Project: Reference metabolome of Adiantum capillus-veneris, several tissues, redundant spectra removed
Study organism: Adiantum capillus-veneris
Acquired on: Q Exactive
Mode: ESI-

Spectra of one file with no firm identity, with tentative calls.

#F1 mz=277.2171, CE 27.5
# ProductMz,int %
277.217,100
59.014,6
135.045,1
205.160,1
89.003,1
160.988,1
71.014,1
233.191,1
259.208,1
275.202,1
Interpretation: Ion C18H29O2-, likely [M-H]- of C18H30O2; structure open. Class: Fatty Acyls. (p = 0.98).
Fragment ions: m/z 59.014 C2H3O2- | m/z 71.014 C3H3O2- | m/z 135.045 C8H7O2- (loss of C10H22) | m/z 205.160 C14H21O- (loss of C4H8O) | m/z 233.191 C16H25O- (loss of C2H4O) | m/z 259.208 C18H27O- (loss of H2O) | m/z 277.217 C18H29O2- precursor

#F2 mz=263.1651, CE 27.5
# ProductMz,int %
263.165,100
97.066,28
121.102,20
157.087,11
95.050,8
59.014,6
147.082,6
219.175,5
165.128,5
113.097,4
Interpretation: A weak lead: FA 16:4;O, C16H24O3, [M-H]-. (p = 0.77).
Fragment ions: m/z 59.014 C2H3O2- | m/z 95.050 C6H7O- (loss of C10H16O2) | m/z 97.066 C6H9O- (loss of C10H14O2) | m/z 113.097 C7H13O- (loss of C9H10O2) | m/z 121.102 C9H13- (loss of C7H10O3) | m/z 147.082 C10H11O- (loss of C6H12O2) | m/z 157.087 C8H13O3- (loss of C8H10) | m/z 165.128 C11H17O- (loss of C5H6O2) | m/z 219.175 C15H23O- (loss of CO2) | m/z 263.165 C16H23O3- precursor

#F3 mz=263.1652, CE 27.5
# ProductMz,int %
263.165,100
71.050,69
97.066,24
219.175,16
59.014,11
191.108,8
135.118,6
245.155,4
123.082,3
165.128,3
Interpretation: A weak lead: FA 16:4;O, C16H24O3, [M-H]-. (p = 0.76).
Fragment ions: m/z 59.014 C2H3O2- | m/z 71.050 C4H7O- (loss of C12H16O2) | m/z 97.066 C6H9O- (loss of C10H14O2) | m/z 123.082 C8H11O- (loss of C8H12O2) | m/z 135.118 C10H15- (loss of C6H8O3) | m/z 165.128 C11H17O- (loss of C5H6O2) | m/z 191.108 C12H15O2- (loss of C4H8O) | m/z 219.175 C15H23O- (loss of CO2) | m/z 245.155 C16H21O2- (loss of H2O) | m/z 263.165 C16H23O3- precursor

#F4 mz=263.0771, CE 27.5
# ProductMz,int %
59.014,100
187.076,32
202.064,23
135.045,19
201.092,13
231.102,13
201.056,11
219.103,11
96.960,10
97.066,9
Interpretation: Best ion formula, uncertain: C10H15O8-. (p = 0.86).
Fragment ions: m/z 59.014 C2H3O2- | m/z 97.066 C6H9O- (loss of C4H6O7) | m/z 135.045 C8H7O2- (loss of C2H8O6)

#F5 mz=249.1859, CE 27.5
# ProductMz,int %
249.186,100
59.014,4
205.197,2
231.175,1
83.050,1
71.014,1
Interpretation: A weak lead: FA 16:3, C16H26O2, [M-H]-. (p = 0.51).
Fragment ions: m/z 59.014 C2H3O2- (loss of C14H22) | m/z 71.014 C3H3O2- (loss of C13H22) | m/z 83.050 C5H7O- (loss of C11H18O) | m/z 205.197 C15H25- (loss of CO2) | m/z 231.175 C16H23O- (loss of H2O) | m/z 249.186 C16H25O2- precursor

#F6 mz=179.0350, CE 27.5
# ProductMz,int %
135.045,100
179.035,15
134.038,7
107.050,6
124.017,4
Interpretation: Likely Caffeic acid, O=C(O)C=Cc1ccc(O)c(O)c1 (C9H8O4, [M-H]-). (p = 0.86).
Structure candidates for C9H8O4 [M-H]-, most likely first: Caffeic acid, O=C(O)C=Cc1ccc(O)c(O)c1, p=0.86 | none of these, p=0.14
Fragment ions: m/z 107.050 C7H7O- (loss of C2O3) | m/z 135.045 C8H7O2- (loss of CO2) | m/z 179.035 C9H7O4- precursor

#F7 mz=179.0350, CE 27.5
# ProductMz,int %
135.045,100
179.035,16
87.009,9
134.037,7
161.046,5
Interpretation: Likely Caffeic acid, O=C(O)C=Cc1ccc(O)c(O)c1 (C9H8O4, [M-H]-). Class: Cinnamic acids and derivatives. (p = 0.86).
Structure candidates for C9H8O4 [M-H]-, most likely first: Caffeic acid, O=C(O)C=Cc1ccc(O)c(O)c1, p=0.86 | none of these, p=0.14
Fragment ions: m/z 87.009 C3H3O3- (loss of C6H4O) | m/z 135.045 C8H7O2- (loss of CO2) | m/z 179.035 C9H7O4- precursor

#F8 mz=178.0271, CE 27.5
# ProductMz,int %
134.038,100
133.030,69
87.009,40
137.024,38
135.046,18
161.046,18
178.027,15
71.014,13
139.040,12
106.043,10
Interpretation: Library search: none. Formula: undetermined. Precursor loses CO2 to 134.038. Small ions: 137.024 C7H5O3-, 87.009 C3H3O3-, 71.014 C3H3O2-. Commonly read as 137.024 (hydroxybenzoate), though other structures fit.

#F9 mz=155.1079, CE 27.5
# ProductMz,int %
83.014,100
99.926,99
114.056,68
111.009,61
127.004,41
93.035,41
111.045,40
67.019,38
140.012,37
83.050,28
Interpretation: Ion C9H15O2-, likely [M-H]- of C9H16O2; structure open.

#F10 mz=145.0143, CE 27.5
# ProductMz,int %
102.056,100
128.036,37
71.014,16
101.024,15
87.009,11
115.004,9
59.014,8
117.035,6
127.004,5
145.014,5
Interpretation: Best ion formula, uncertain: C5H5O5-. This spectrum alone may not be enough to confirm it. Much of the strong signal is not assigned to this ion.

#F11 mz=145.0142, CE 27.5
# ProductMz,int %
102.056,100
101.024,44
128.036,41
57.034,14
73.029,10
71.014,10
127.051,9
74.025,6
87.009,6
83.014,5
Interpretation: Ion formula C5H5O5-; adduct and structure open. Much of the strong signal is not assigned to this ion.

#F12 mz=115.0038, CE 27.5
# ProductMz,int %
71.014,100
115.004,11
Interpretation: Tentatively Fumaric acid, O=C(O)C=CC(=O)O (C4H4O4, [M-H]-). (p = 0.66).
Structure candidates for C4H4O4 [M-H]-, most likely first: Fumaric acid, O=C(O)C=CC(=O)O, p=0.66 | none of these, p=0.34
Fragment ions: m/z 71.014 C3H3O2- (loss of CO2) | m/z 115.004 C4H3O4- precursor

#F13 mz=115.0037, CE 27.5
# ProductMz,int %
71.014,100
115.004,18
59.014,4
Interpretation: Likely Fumaric acid, O=C(O)C=CC(=O)O (C4H4O4, [M-H]-). (p = 0.81).
Structure candidates for C4H4O4 [M-H]-, most likely first: Fumaric acid, O=C(O)C=CC(=O)O, p=0.81 | none of these, p=0.19
Fragment ions: m/z 59.014 C2H3O2- acetate or sugar cross-ring ion | m/z 71.014 C3H3O2- (loss of CO2) | m/z 115.004 C4H3O4- precursor

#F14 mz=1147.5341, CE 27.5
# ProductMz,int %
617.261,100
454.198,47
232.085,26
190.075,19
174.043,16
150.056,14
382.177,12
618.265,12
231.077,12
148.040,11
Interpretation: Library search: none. Formula: undetermined. Small ions: 150.056 C8H8NO2-, 148.040 C8H6NO2-.

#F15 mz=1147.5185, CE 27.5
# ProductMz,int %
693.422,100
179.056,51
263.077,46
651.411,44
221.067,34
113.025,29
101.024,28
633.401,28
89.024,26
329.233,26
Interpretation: Ion C54H83O26-, likely [M-H]- of C54H84O26; structure open. (p = 0.85).
Fragment ions: m/z 89.024 C3H5O3- | m/z 101.024 C4H5O3- | m/z 113.025 C5H5O3- | m/z 179.056 C6H11O6- | m/z 221.067 C8H13O7- | m/z 263.077 C10H15O8- | m/z 329.233 C18H33O5- | m/z 633.401 C36H57O9- | m/z 693.422 C38H61O11-

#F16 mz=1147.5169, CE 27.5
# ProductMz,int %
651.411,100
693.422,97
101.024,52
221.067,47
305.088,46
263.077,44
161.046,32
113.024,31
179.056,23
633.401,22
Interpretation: Ion C54H83O26-, likely [M-H]- of C54H84O26; structure open. Class: Steroids and steroid derivatives. (p = 0.85).
Fragment ions: m/z 101.024 C4H5O3- | m/z 113.024 C5H5O3- | m/z 161.046 C6H9O5- | m/z 179.056 C6H11O6- | m/z 221.067 C8H13O7- | m/z 263.077 C10H15O8- | m/z 305.088 C12H17O9- | m/z 633.401 C36H57O9- | m/z 693.422 C38H61O11-

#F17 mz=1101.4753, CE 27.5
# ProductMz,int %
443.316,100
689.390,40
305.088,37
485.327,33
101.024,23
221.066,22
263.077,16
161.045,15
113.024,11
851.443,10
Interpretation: Best ion formula, uncertain: C52H77O25-. (p = 0.76).
Fragment ions: m/z 101.024 C4H5O3- | m/z 113.024 C5H5O3- | m/z 161.045 C6H9O5- | m/z 221.066 C8H13O7- | m/z 305.088 C12H17O9- | m/z 443.316 C28H43O4- | m/z 485.327 C30H45O5- | m/z 851.443 C44H67O16-

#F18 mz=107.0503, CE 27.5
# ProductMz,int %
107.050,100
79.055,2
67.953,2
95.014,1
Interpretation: Ion formula C7H7O-; adduct and structure open.

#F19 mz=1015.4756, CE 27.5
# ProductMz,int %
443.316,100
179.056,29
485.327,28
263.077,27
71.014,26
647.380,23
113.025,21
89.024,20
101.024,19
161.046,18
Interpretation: Ion C49H75O22-, likely [M-H]- of C49H76O22; structure open. (p = 0.83).
Fragment ions: m/z 71.014 C3H3O2- | m/z 89.024 C3H5O3- | m/z 101.024 C4H5O3- | m/z 113.025 C5H5O3- | m/z 161.046 C6H9O5- | m/z 179.056 C6H11O6- | m/z 263.077 C10H15O8- | m/z 485.327 C30H45O5- | m/z 647.380 C36H55O10-
